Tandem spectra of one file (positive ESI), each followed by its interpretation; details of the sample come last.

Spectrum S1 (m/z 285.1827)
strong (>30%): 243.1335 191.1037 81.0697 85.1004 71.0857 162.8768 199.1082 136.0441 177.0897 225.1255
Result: Low-mass fragments fit 81.0697 C6H9+, 71.0857 C5H11+.

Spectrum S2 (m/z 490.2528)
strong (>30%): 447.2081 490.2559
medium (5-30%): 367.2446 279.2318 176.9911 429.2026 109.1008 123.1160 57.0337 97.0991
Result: Low-mass fragments fit 109.1008 C8H13+, 57.0337 C3H5O+.

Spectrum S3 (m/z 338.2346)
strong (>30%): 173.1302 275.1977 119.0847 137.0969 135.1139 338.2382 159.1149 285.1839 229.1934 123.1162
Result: Low-mass fragments fit 123.1162 C9H15+.

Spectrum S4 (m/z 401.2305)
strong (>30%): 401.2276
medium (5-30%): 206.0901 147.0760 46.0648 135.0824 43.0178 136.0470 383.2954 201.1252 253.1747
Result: Low-mass fragments fit 147.0760 C5H11N2O3+, 46.0648 C2H8N+, 43.0178 C2H3O+.

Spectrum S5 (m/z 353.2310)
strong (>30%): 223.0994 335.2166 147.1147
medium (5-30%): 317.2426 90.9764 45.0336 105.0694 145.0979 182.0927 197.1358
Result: Low-mass fragments fit 105.0694 C8H9+, 45.0336 C2H5O+.

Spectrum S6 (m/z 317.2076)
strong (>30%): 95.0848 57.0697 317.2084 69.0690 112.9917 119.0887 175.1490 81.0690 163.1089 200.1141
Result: Low-mass fragments fit 57.0697 C4H9+.

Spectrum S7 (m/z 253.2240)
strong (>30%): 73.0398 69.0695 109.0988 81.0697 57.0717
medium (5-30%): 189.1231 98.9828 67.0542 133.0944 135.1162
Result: No confident match or formula.

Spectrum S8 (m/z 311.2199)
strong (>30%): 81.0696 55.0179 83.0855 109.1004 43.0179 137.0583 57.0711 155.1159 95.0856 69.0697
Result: Low-mass fragments fit 95.0856 C7H11+, 83.0855 C6H11+, 81.0696 C6H9+, 69.0697 C5H9+, 55.0179 C3H3O+, 43.0179 C2H3O+.

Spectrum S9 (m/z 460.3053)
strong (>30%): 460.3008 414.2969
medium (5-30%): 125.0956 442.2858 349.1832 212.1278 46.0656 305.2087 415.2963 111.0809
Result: Low-mass fragments fit 125.0956 C8H13O+.

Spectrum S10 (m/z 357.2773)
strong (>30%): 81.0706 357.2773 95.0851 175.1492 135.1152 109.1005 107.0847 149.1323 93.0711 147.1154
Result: Low-mass fragments fit 149.1323 C11H17+, 95.0851 C7H11+.

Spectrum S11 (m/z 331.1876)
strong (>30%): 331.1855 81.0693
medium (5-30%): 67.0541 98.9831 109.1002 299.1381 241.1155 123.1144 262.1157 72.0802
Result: Low-mass fragments fit 81.0693 C6H9+, 72.0802 C4H10N+, 67.0541 C5H7+.

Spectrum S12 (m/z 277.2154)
strong (>30%): 45.0344 [C2H5O+] 79.0552 277.2157 [C18H29O2+ precursor] 121.1011 [C9H13+] 57.0705 [C4H9+] 107.0855 [C8H11+] 93.0701 [C7H9+] 97.1028 69.0717 95.0853 [C7H11+]
Result: Tentative composition C18H29O2+.

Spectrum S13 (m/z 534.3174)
strong (>30%): 104.1067 [C5H14NO+] 475.2426 [C21H41NaO8P+] 534.3146 [C24H50NNaO8P+ precursor] 485.2177
medium (5-30%): 476.2407 86.0957 [C5H12N+] 488.2635 100.1121 [C6H14N+] 412.1497 503.2342
Result: Tentatively the lipid LPC 16:0;O (C24H50NO8P, [M+Na]+).

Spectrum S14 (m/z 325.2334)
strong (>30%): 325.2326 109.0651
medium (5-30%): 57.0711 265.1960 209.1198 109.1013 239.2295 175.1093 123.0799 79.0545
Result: Low-mass fragments fit 123.0799 C8H11O+, 109.1013 C8H13+, 79.0545 C6H7+.

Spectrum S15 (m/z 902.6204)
strong (>30%): 494.2838 [C37H36N+]
medium (5-30%): 433.3130 434.3160 [C30H42O2+•] 416.3051 414.2971 432.3074 495.2858 415.3010 452.3242 435.3209
Result: Tentative composition C48H88NO14+.

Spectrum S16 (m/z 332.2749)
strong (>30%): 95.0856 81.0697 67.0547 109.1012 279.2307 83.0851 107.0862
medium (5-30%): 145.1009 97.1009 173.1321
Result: Low-mass fragments fit 109.1012 C8H13+, 97.1009 C7H13+, 95.0856 C7H11+, 83.0851 C6H11+, 81.0697 C6H9+.

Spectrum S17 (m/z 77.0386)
strong (>30%): 51.0234 [C4H3+] 46.9876
medium (5-30%): 61.9833
weak (<5%): 51.0516 51.0767
Result: Ion formula C6H5+; adduct and structure open. Possibly formed in the source.

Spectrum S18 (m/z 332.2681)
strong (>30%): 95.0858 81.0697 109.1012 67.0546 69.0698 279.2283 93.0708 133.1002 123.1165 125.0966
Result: Low-mass fragments fit 123.1165 C9H15+, 109.1012 C8H13+, 95.0858 C7H11+, 81.0697 C6H9+, 69.0698 C5H9+.

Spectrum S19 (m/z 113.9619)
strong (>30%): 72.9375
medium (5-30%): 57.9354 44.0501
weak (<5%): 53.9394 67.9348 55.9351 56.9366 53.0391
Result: Reads as inorganic or metal-containing ion.

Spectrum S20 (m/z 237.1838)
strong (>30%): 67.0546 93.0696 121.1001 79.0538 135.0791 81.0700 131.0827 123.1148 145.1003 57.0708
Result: Low-mass fragments fit 93.0696 C7H9+, 81.0700 C6H9+, 79.0538 C6H7+, 67.0546 C5H7+.

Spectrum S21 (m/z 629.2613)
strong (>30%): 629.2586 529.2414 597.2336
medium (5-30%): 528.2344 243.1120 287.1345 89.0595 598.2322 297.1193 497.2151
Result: Mass differences fit CH4O to 597.2336. Low-mass fragments fit 89.0595 C4H9O2+. Commonly read as 89.0595 (polyethylene glycol unit), though other structures fit.

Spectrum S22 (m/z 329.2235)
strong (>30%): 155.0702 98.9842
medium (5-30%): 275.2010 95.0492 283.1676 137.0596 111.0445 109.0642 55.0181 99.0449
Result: Low-mass fragments fit 137.0596 C8H9O2+, 109.0642 C7H9O+, 95.0492 C6H7O+, 55.0181 C3H3O+.

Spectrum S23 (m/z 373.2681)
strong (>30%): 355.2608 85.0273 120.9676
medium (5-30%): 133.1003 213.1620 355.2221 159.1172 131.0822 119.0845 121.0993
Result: No annotation.

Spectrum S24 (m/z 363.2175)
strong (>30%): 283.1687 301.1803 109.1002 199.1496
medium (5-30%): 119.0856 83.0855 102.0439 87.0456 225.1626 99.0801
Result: Low-mass fragments fit 119.0856 C9H11+, 99.0801 C6H11O+, 83.0855 C6H11+.

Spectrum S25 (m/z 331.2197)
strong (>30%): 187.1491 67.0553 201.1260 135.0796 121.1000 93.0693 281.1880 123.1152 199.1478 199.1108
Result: Not annotated.

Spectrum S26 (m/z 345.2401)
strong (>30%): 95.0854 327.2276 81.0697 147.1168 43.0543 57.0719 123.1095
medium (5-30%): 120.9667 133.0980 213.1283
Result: Tentative composition C20H34NaO3+.

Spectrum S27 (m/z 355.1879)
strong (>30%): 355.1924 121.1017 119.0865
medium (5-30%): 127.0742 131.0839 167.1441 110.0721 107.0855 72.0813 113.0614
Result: Low-mass fragments fit 107.0855 C8H11+.

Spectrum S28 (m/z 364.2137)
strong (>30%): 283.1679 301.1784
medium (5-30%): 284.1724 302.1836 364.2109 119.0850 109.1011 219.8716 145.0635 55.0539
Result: Low-mass fragments fit 119.0850 C9H11+, 109.1011 C8H13+, 55.0539 C4H7+.

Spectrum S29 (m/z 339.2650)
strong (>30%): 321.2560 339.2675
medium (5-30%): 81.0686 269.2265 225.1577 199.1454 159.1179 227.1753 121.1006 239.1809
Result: Low-mass fragments fit 121.1006 C9H13+.

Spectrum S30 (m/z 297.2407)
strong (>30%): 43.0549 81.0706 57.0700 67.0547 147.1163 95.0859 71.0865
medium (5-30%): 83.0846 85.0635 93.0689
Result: Low-mass fragments fit 95.0859 C7H11+, 57.0700 C4H9+.

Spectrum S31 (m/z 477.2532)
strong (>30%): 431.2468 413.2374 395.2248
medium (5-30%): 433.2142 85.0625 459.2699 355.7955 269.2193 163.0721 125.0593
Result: Formula candidates: C24H37N4O4S+ 0.23. Mass differences fit CH2O2 to 431.2468, CH2O2 + H2O to 413.2374. Low-mass fragments fit 125.0593 C7H9O2+.

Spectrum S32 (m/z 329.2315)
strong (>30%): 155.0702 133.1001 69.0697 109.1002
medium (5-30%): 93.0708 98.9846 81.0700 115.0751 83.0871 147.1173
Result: Low-mass fragments fit 155.0702 C8H11O3+, 115.0751 C6H11O2+, 81.0700 C6H9+, 69.0697 C5H9+.

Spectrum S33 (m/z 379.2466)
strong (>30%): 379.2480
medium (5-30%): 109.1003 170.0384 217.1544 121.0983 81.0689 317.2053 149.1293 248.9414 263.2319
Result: No annotation.

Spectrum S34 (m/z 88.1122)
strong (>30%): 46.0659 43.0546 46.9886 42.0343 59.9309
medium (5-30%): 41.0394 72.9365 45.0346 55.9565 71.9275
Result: Tentative composition C5H14N+. This spectrum alone may not be enough to confirm it.

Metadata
Organism: Homo sapiens
Instrument: 6545 Q-TOF LC/MS
Data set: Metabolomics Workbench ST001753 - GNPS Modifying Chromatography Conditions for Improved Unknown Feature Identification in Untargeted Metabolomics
Keywords: GNPS
